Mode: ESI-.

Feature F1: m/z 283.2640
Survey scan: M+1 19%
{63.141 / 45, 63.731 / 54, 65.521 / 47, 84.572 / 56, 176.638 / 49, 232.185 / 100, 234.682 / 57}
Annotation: Ion formula probably C18H35O2-. This scan alone may not settle the call. Much of the strong signal is not assigned to this ion. RT 24.9 min. CE 40.

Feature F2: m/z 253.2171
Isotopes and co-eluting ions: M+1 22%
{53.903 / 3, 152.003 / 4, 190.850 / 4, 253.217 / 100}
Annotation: Composition C16H29O2-; not identified further. RT 24.9 min. CE 40.

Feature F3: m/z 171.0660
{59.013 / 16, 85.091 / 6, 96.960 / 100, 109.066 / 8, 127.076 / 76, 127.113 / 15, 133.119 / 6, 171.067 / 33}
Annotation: Composition C8H11O4-; not identified further. The spectrum may be mixed. RT 24.9 min. CE 40.

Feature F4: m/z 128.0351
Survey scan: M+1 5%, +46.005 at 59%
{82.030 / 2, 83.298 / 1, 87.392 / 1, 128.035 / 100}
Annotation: Composition C5H6NO3-; not identified further. This scan alone may not settle the call. RT 24.9 min. CE 40.

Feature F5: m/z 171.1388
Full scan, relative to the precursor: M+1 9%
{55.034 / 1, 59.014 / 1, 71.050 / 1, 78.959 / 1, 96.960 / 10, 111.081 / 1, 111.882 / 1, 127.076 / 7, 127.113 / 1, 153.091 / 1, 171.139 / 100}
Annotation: Ion C10H19O2-, likely [M-H]- of C10H20O2; structure open. (p = 0.98). RT 24.9 min. CE 40.
Assigned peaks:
171.139 precursor
127.113 C8H15O- (loss of C2H4O)
127.076 C7H11O2- (loss of C3H8)
111.081 C7H11O- (loss of C3H8O)
71.050 C4H7O-
59.014 C2H3O2-

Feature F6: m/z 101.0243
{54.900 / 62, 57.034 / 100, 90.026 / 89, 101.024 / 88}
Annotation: Composition C4H5O3-; not identified further. The spectrum may be mixed. RT 24.9 min. CE 40.

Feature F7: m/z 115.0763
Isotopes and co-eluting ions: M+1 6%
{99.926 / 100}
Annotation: Ion formula probably C6H11O2-. Another ion of the same compound would help confirm this. Much of the strong signal is not assigned to this ion. RT 24.9 min. CE 40.

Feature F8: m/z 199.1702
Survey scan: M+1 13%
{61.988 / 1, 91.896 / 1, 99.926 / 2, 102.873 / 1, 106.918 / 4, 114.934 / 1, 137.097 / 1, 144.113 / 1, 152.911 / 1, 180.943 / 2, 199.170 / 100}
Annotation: Composition C12H23O2-; not identified further. RT 25.0 min. CE 40.

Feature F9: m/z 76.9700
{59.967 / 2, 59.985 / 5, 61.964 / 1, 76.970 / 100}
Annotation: Reads as inorganic or metal-containing ion. This scan alone may not settle the call. (p = 0.78). RT 25.0 min. CE 40.

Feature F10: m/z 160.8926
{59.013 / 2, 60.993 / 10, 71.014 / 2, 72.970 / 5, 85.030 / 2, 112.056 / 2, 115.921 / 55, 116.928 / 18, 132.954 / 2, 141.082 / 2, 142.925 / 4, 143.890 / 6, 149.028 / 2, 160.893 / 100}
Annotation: Reads as inorganic or metal-containing ion. (p = 0.80) The spectrum may be mixed. RT 25.0 min. CE 40.

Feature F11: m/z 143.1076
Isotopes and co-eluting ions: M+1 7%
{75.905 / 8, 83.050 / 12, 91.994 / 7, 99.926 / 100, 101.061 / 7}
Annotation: Ion C8H15O2-, likely [M-H]- of C8H16O2; structure open. Much of the strong signal is not assigned to this ion. RT 25.0 min. CE 40.

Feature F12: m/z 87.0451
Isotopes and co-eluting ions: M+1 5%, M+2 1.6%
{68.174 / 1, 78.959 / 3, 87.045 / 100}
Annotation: Composition C4H7O2-; not identified further. Another ion of the same compound would help confirm this. RT 25.0 min. CE 40.

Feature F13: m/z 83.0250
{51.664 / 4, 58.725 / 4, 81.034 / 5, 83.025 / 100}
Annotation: Composition C3H3N2O-; not identified further. This scan alone may not settle the call. RT 25.0 min. CE 40.

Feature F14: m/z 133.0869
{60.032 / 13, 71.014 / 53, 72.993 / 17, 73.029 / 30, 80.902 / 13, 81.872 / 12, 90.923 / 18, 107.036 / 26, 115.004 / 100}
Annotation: Ion formula probably C6H13O3-. The spectrum may be mixed. RT 25.0 min. CE 40.

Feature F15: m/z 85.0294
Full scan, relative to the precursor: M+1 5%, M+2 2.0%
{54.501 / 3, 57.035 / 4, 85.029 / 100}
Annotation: Composition C4H5O2-; not identified further. May be an in-source fragment. (p = 0.94). RT 25.0 min. CE 40.
Assigned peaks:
85.029 precursor
57.035 C3H5O- (loss of CO)

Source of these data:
Mass spectrometer: Thermo Q Exactive HF-X Orbitrap
Preparation in this study: Tissue (10 mg) extracted in 80% methanol with heavy-labelled internal standards; HILIC ZIC-pHILIC pH 9; Q Exactive HF-X, positive/negative polarity switching, full MS; pooled QC injected regularly.
Study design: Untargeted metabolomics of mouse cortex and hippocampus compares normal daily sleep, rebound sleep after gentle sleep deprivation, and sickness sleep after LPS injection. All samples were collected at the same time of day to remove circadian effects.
Method: data-dependent MS/MS, negative mode
Run type: pooled QC
Run details: chromatography: HILIC; SeQuant ZIC- pHILIC (150 x 2.1mm,5um); material: Brain
Dataset: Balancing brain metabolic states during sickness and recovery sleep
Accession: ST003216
